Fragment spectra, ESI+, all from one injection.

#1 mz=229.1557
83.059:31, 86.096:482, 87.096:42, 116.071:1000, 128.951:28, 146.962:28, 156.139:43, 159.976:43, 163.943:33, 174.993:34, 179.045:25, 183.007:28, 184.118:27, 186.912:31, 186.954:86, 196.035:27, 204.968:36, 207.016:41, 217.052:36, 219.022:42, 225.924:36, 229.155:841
Ion C11H21N2O3+, likely [M+H]+ of C11H20N2O3; structure open. Class: Carboxylic acids and derivatives. This scan alone may not settle the call. Estimated probability 0.92. Observed at 0.8 min.
Peak formulas, by exact mass: 86.096 C5H12N+; 116.071 C5H10NO2+; 156.139 C9H18NO+ (loss of C2H3NO2); 229.155 precursor
Chance of each structure for C11H20N2O3 [M+H]+: 17% H-Ile-Pro-OH, CCC(C)C(N)C(=O)N1CCCC1C(=O)O; 13% Leucylproline, CC(C)CC(N)C(=O)N1CCCC1C(=O)O; 70% none of these

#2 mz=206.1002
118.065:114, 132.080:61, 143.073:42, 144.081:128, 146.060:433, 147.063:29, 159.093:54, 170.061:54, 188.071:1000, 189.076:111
Fragments with one fitting formula: 144.081 C10H10N+, 118.065 C8H8N+. No formula scored well. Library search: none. Observed at 1.0 min.

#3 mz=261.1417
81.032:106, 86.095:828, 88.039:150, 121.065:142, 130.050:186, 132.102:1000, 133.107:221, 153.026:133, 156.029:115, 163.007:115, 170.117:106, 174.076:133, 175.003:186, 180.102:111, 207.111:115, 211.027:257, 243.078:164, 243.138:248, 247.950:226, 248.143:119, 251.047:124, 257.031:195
Losses from the precursor: 3 H2O to 207.111. Fragments with one fitting formula: 86.095 C5H12N+. No formula scored well. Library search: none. Observed at 1.0 min.

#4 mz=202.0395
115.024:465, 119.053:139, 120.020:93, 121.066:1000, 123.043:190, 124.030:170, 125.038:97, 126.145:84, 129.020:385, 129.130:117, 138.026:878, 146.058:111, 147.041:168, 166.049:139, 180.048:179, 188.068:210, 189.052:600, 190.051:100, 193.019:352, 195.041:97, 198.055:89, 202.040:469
No formula scored well. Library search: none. Observed at 0.9 min.

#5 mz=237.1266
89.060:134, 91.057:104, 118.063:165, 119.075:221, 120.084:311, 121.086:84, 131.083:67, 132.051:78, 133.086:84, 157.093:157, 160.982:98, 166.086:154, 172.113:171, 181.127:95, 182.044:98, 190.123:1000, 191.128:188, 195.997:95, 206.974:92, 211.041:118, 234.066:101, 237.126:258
Fragments with one fitting formula: 89.060 C4H9O2+. No formula scored well. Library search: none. Observed at 1.0 min.

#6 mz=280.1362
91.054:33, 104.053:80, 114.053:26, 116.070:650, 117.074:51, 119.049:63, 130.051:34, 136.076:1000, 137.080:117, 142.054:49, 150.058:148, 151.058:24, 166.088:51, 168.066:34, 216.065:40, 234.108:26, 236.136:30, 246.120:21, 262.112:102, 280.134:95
Fragments with one fitting formula: 116.070 C5H10NO2+. Formula candidates: C15H22NO2S+ (62% of fragment height). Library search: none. Observed at 0.7 min.

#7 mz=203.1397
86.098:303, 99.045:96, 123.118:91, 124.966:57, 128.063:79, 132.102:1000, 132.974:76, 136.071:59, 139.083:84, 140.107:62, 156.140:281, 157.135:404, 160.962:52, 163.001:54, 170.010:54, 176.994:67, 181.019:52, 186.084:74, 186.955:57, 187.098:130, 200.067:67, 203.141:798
Tentatively Ala-Leu, CC(C)CC(NC(=O)C(C)N)C(=O)O or a related isomer (C9H18N2O3, [M+H]+). Observed at 0.7 min.

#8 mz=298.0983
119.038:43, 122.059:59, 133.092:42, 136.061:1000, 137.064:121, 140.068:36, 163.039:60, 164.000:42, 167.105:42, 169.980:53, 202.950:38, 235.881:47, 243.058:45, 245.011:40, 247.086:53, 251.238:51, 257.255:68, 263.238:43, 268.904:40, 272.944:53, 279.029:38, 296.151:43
Tentatively 5'-methylthioadenosine, CSCC1OC(n2cnc3c(N)ncnc32)C(O)C1O (C11H15N5O3S, [M+H]+). Estimated probability 0.56. Observed at 1.1 min.
Peak formulas, by exact mass: 136.061 C5H6N5+
Chance of each structure for C11H15N5O3S [M+H]+: 56% 5'-methylthioadenosine, CSCC1OC(n2cnc3c(N)ncnc32)C(O)C1O; 10% CSC1C(O)C(CO)OC1n1cnc2c(N)ncnc21; 7% CC1(n2cnc3c(N)ncnc32)OC(CO)C(O)C1S; 27% none of these

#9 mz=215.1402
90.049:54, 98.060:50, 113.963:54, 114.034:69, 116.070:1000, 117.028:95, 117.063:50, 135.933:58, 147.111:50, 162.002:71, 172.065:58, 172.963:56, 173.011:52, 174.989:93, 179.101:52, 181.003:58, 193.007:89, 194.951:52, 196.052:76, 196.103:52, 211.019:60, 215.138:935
Ion C10H19N2O3+, likely [M+H]+ of C10H18N2O3; structure open. Class: Carboxylic acids and derivatives. This scan alone may not settle the call. Estimated probability 0.88. Observed at 0.6 min.
Peak formulas, by exact mass: 98.060 C5H8NO+; 116.070 C5H10NO2+ (loss of C5H9NO); 215.138 precursor

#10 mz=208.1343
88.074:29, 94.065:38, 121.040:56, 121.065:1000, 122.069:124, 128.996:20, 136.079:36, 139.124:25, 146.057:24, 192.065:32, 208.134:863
Best ion formula, uncertain: C12H18NO2+. This scan alone may not settle the call. Estimated probability 0.79. Observed at 0.5 min.
Peak formulas, by exact mass: 121.065 C8H9O+ (loss of C4H9NO); 208.134 precursor
Chance of each structure for C12H18NO2 [M]+: 11% COc1ccc(C(=O)C[N+](C)(C)C)cc1 (in silico); 6% [2-(3-methoxyphenyl)-2-oxoethyl]-trimethylazanium, COc1cccc(C(=O)C[N+](C)(C)C)c1; 83% none of these

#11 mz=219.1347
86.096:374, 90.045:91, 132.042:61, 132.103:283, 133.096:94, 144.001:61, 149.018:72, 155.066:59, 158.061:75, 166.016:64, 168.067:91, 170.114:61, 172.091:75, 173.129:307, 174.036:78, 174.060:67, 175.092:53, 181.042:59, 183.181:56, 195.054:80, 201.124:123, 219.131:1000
Losses from the precursor: H2O to 201.124, CH2O2 to 173.129. Formula candidates: C9H19N2O4+ (36% of fragment height). Top candidate: [M+H]+ of C9H18N2O4. Assuming C9H19N2O4+: peaks explained: 201.124 C9H17N2O3+, 173.129 C8H17N2O2+, 132.103 C6H14NO2+, 86.096 C5H12N+. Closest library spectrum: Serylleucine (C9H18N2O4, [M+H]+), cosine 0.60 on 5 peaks; too weak to name it. Observed at 0.6 min.

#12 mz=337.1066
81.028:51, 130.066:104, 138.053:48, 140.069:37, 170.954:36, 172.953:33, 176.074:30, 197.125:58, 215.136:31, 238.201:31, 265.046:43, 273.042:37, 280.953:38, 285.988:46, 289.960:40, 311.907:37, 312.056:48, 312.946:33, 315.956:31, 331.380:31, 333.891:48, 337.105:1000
Best ion formula, uncertain: C18H18NaO5+. This ion alone may not settle the call. Observed at 1.2 min.

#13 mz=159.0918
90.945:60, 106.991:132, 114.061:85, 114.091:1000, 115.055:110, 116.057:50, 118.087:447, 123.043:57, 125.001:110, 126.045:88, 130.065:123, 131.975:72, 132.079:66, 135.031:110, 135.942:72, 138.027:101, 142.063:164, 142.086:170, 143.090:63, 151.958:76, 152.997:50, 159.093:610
Fragments with one fitting formula: 115.055 C9H7+. No formula scored well. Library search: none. Observed at 1.0 min.

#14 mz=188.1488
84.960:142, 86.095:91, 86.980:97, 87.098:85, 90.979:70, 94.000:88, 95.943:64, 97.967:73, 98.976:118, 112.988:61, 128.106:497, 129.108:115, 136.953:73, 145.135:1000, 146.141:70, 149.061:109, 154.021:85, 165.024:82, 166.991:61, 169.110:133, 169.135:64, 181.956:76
No formula scored well. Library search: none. Observed at 0.8 min.

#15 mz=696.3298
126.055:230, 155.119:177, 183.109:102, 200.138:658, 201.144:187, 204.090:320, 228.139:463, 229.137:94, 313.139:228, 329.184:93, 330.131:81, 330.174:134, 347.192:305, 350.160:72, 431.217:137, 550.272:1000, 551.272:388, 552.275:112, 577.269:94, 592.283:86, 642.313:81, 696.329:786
Ion C28H50N5O15+, likely [M+H]+ of C28H49N5O15; structure open. Estimated probability 0.73. Observed at 0.6 min.
Peak formulas, by exact mass: 126.055 C6H8NO2+; 183.109 C4H15N4O4+; 200.138 C9H18N3O2+; 228.139 C15H18NO+; 313.139 C14H21N2O6+; 330.131 C13H20N3O7+; 347.192 C14H27N4O6+; 431.217 C18H31N4O8+; 550.272 C22H40N5O11+; 592.283 C24H42N5O12+; 642.313 C26H48N3O15+ (loss of C2H2N2); 696.329 precursor
Chance of each structure for C28H49N5O15 [M+H]+: 12% CC(=O)NC1C(NC(=O)CC(N)C(=O)NC(CC(C)C)C(=O)NC(C(=O)O)C(C)OC2OC(C)C(O)C(O)C2O)OC(CO)C(O)C1O (in silico); 88% none of these

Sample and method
Organism or sample type: Homo sapiens
Acquired on: impact
Clinical group: healthy
Extract: ethanol-water (9:1)
Material: feces
Method: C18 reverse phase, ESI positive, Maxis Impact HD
Time: day 18
Title: Malawi Legume Study
Accession: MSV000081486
